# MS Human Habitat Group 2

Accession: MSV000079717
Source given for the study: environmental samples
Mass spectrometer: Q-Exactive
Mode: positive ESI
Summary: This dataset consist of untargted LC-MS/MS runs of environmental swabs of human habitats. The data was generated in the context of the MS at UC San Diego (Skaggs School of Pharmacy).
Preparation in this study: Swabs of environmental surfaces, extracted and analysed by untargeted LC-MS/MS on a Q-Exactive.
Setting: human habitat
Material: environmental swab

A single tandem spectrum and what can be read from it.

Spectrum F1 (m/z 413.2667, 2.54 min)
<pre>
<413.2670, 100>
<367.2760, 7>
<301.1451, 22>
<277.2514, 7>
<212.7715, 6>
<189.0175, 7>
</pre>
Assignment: Fragments: 277.2514 C17H34NaO+, 189.0175 C8H6NaO4+. The ion is C24H38NaO4+.
